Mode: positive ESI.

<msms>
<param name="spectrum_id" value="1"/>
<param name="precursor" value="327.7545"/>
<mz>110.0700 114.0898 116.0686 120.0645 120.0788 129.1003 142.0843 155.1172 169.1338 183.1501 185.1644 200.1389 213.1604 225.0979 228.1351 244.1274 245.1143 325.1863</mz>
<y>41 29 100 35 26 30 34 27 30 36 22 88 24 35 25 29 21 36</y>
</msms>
Low-mass fragments fit 116.0686 C5H10NO2+. tR 4.7 min.

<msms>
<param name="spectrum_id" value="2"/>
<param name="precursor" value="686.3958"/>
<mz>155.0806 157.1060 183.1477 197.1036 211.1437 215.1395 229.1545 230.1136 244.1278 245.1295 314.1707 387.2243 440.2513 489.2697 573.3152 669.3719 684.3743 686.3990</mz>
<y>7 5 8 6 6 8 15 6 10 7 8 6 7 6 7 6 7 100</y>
<label>"C7H11N2O2+" "C6H13N4O+" "C10H19N2O+" "" "" "" "" "" "" "" "" "" "" "" "" "C33H49N8O7+ loss of NH3" "" "precursor"</label>
</msms>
Ion C33H52N9O7+, likely [M+H]+ of C33H51N9O7; structure open. A better scan would help confirm this. (p = 0.74). tR 5.1 min.
Structure candidates for C33H51N9O7 [M+H]+, most likely first: CCC(C)C(NC(=O)C1CCCN1C(=O)C(Cc1ccccc1)NC(=O)C1CCCN1C(=O)CNC(=O)C(N)CCCNC(=N)N)C(=O)O: 34% | other: 66%

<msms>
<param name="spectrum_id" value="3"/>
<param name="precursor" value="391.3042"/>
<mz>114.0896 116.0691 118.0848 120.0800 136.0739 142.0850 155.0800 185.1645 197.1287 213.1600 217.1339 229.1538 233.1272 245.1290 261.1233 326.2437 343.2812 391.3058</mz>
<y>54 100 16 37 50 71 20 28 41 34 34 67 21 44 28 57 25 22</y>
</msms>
Low-mass fragments fit 118.0848 C5H12NO2+, 116.0691 C5H10NO2+. Formula candidates: C22H39N4O2+ (score 0.12, explains 87%). tR 5.7 min.

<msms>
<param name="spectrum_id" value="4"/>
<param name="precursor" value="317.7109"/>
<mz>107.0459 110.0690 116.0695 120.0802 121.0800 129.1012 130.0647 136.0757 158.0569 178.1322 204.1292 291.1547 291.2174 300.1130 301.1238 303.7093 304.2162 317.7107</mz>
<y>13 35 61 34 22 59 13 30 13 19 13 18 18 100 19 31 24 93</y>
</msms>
Low-mass fragments fit 116.0695 C5H10NO2+. tR 6.0 min.

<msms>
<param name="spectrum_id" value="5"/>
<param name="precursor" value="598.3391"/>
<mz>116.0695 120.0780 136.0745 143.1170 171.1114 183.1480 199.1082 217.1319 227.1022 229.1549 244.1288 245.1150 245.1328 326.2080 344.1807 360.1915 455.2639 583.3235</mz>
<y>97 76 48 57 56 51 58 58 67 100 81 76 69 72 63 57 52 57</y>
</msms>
Low-mass fragments fit 116.0695 C5H10NO2+. tR 6.2 min.

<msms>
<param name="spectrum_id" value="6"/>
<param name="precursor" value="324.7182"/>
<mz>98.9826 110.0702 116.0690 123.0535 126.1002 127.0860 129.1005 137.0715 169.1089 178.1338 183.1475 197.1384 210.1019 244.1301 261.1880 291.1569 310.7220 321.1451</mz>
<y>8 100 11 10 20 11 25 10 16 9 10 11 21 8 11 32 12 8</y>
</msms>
Low-mass fragments fit 116.0690 C5H10NO2+. tR 6.2 min.

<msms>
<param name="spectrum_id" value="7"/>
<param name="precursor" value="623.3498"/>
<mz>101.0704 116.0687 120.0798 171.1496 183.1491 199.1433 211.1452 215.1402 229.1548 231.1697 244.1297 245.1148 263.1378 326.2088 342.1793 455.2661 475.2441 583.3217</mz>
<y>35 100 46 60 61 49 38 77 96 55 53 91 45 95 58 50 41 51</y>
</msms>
Low-mass fragments fit 116.0687 C5H10NO2+, 101.0704 C4H9N2O+. tR 6.4 min.

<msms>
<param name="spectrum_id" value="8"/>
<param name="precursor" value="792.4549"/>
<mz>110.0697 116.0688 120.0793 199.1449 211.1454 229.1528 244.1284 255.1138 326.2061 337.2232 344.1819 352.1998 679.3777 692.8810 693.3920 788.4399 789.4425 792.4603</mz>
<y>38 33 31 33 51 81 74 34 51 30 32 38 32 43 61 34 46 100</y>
<label>"C5H8N3+" "C5H10NO2+" "C8H10N+" "" "" "" "" "" "" "" "" "" "" "" "" "" "" "precursor"</label>
</msms>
Ion C40H63N7NaO8+, likely [M+Na]+ of C40H63N7O8; structure open. Another ion of the same compound would help confirm this. (p = 0.73). tR 6.4 min.

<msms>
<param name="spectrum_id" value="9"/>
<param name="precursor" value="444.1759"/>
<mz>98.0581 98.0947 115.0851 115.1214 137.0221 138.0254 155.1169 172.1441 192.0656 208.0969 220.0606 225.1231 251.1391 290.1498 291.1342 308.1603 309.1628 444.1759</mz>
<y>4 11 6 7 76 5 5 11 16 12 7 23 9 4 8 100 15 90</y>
<label>"" "C6H12N+" "C5H11N2O+" "C6H15N2+" "C7H5O3+ (piece *C(=O)c1cccc(O)c1O)" "" "C8H15N2O+" "" "C10H10NO3+" "" "" "" "" "" "" "" "" "precursor"</label>
</msms>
[M+H]+ of C22H25N3O7, probably Photobactin, CC1OC(c2cccc(O)c2O)=NC1C(=O)NCCCCNC(=O)c1cccc(O)c1O. (p = 0.76). tR 6.8 min.
Structure candidates for C22H25N3O7 [M+H]+, most likely first: Photobactin, CC1OC(c2cccc(O)c2O)=NC1C(=O)NCCCCNC(=O)c1cccc(O)c1O: 76% | other: 24%

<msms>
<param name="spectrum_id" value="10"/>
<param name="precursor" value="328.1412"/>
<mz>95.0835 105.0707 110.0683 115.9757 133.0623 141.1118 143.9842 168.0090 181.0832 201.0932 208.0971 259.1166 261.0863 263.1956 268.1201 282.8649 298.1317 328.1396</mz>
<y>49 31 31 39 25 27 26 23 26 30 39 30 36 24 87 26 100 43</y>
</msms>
Precursor loses CH2O to 298.1317, C2H4O2 to 268.1201. tR 7.5 min.

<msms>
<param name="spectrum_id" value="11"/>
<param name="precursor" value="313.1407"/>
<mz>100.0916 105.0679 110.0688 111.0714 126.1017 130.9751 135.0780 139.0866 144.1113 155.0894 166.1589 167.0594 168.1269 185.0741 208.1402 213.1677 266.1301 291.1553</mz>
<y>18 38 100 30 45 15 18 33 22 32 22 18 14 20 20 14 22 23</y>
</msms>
Low-mass fragments fit 166.1589 C11H20N+. tR 7.5 min.

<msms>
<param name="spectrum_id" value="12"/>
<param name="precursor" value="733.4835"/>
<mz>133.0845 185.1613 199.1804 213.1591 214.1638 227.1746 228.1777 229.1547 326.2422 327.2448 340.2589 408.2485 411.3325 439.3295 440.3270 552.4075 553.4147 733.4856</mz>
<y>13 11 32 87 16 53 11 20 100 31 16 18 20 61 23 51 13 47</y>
<label>"" "" "C11H23N2O+" "C11H21N2O2+" "" "C12H23N2O2+" "" "" "" "" "" "" "" "" "" "" "" "precursor"</label>
</msms>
Ion formula probably C38H65N6O8+. (p = 0.75). tR 7.6 min.
Structure candidates for C38H64N6O8 [M+H]+, most likely first: CCC(C)C(NC(=O)C(Cc1ccc(O)cc1)NC(=O)C(NC(=O)C(CC(C)C)NC(=O)C(CC(C)C)NC(=O)C(N)CC(C)C)C(C)C)C(=O)O: 20% | CCC(C)C(NC(=O)C(CC(C)C)NC(=O)C(CC(C)C)NC(=O)C(CC(C)C)NC(=O)C(NC(=O)C(N)Cc1ccc(O)cc1)C(C)C)C(=O)O: 6% | other: 74%

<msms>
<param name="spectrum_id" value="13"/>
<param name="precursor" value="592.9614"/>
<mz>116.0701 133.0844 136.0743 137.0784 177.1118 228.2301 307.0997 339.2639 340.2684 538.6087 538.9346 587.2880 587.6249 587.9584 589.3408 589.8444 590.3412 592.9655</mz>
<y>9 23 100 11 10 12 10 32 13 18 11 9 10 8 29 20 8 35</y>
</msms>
Low-mass fragments fit 116.0701 C5H10NO2+. tR 7.8 min.

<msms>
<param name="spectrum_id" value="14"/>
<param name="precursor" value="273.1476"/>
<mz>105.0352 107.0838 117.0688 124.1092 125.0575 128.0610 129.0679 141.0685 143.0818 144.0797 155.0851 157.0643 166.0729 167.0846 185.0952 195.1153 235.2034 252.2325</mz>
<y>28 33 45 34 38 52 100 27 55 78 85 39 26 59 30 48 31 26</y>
<label>"" "C8H11+" "C9H9+" "" "C7H9O2+" "" "C10H9+" "C11H9+" "" "" "C12H11+" "C11H9O+" "" "C13H11+" "C13H13O+ loss of C4H8O2" "C15H15+ loss of C2H6O3" "" ""</label>
</msms>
Ion C17H21O3+, likely [M+H]+ of C17H20O3; structure open. (p = 0.80). tR 8.0 min.

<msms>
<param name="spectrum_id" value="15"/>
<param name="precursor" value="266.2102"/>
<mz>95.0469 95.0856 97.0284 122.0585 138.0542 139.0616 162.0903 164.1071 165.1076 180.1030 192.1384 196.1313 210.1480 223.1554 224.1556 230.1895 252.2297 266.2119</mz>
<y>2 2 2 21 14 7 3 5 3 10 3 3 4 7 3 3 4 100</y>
<label>"C6H7O+" "C7H11+" "C5H5O2+" "C7H8NO+" "C7H8NO2+" "" "" "C10H14NO+" "" "" "C12H18NO+ loss of C4H10O" "C11H18NO2+ loss of C5H10" "C12H20NO2+ loss of C4H8" "" "" "C16H24N+ loss of 2 H2O" "" "precursor"</label>
</msms>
Ion formula probably C16H28NO2+. (p = 0.60). tR 8.0 min.

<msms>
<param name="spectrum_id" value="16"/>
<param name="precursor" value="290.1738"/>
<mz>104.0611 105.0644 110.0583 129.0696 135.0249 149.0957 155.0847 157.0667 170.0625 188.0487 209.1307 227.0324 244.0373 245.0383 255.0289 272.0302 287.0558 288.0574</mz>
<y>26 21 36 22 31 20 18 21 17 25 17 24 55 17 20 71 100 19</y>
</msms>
Ion formula probably C17H24NO3+. Another ion of the same compound would help confirm this. Much of the strong signal is not assigned to this ion. tR 8.0 min.

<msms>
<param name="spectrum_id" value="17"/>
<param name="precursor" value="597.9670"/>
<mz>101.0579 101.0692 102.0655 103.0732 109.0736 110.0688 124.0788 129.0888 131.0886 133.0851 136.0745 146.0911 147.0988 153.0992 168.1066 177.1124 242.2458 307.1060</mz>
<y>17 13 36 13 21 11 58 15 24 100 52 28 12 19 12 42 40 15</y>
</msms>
Low-mass fragments fit 101.0692 C4H9N2O+. tR 8.1 min.

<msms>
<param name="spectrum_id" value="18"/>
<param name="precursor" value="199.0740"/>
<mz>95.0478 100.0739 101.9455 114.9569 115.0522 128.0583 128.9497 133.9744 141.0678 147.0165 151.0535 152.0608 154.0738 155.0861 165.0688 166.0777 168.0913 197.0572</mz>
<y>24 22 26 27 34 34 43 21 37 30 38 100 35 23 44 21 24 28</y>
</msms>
Ion formula probably C13H11O2+. Much of the strong signal is not assigned to this ion. tR 8.6 min.

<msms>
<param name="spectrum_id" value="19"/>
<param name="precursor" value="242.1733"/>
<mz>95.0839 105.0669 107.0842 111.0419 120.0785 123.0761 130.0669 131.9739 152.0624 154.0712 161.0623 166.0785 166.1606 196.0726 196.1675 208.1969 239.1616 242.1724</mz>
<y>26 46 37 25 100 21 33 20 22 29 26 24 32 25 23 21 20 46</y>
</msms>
Ion formula probably C13H24NO3+. Much of the strong signal is not assigned to this ion. tR 8.9 min.

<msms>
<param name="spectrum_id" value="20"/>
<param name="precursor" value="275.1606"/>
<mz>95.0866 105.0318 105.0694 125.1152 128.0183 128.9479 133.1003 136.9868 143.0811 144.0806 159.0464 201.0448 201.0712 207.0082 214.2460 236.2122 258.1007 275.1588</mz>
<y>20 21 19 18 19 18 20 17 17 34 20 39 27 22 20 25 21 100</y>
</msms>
Ion formula C15H24NaO3+; adduct and structure open. Another ion of the same compound would help confirm this. Much of the strong signal is not assigned to this ion. tR 9.0 min.

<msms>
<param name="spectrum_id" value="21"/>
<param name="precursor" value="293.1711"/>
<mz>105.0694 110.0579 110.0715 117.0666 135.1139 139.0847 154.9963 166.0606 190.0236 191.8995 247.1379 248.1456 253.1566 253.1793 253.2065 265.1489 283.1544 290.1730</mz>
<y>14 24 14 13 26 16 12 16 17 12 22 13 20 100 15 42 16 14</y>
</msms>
Low-mass fragments fit 105.0694 C8H9+. tR 9.0 min.

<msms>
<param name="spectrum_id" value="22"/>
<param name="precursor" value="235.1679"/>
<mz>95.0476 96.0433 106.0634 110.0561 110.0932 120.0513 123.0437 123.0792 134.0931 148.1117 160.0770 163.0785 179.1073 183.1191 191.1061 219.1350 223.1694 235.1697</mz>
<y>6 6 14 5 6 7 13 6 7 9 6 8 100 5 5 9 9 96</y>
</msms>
Ion C15H23O2+, likely [M+H]+ of C15H22O2; structure open. tR 9.9 min.

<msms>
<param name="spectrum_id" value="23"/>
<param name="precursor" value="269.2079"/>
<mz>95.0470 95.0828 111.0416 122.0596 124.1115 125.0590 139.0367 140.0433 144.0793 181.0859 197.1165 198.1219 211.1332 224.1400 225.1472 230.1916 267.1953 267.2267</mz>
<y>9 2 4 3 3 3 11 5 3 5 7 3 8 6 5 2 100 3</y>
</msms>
Formula candidates: C16H29O3+ (score 0.38, explains 67%). tR 10.2 min.

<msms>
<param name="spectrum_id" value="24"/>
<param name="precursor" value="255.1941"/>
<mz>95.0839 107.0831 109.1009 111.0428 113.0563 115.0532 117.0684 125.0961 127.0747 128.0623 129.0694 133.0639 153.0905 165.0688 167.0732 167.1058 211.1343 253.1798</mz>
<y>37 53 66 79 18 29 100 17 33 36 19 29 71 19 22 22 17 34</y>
<label>"C7H11+" "C8H11+" "C8H13+" "C6H7O2+" "" "C9H7+" "C9H9+" "C8H13O+" "C7H11O2+" "" "C10H9+" "C9H9O+" "C9H13O2+" "" "" "C10H15O2+ loss of C5H12O" "" ""</label>
</msms>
Ion formula probably C15H27O3+. (p = 0.84). tR 10.3 min.

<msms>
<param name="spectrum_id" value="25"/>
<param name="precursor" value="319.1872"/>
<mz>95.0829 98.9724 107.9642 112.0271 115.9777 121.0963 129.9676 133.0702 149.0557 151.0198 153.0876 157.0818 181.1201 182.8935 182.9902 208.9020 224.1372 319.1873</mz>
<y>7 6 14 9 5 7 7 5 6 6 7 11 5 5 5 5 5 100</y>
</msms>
Ion formula probably C17H28NaO4+. Another ion of the same compound would help confirm this. tR 11.2 min.

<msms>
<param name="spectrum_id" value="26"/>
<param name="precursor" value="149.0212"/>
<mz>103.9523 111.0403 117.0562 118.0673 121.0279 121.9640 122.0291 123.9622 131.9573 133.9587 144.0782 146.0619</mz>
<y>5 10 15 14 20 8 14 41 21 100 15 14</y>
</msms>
Ion formula probably C8H5O3+. A better scan would help confirm this. Much of the strong signal is not assigned to this ion. tR 14.3 min.

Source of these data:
Sample origin: Photorhabdus
MS platform: impact
Study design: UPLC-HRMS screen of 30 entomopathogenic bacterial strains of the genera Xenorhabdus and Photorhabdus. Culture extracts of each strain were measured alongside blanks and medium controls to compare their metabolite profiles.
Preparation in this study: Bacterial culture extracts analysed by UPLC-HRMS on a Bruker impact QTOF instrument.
Dataset: Xenorhabdus Photorhabdus GoetheUni
Tags: Xenorhabdus, Photorhabus
MassIVE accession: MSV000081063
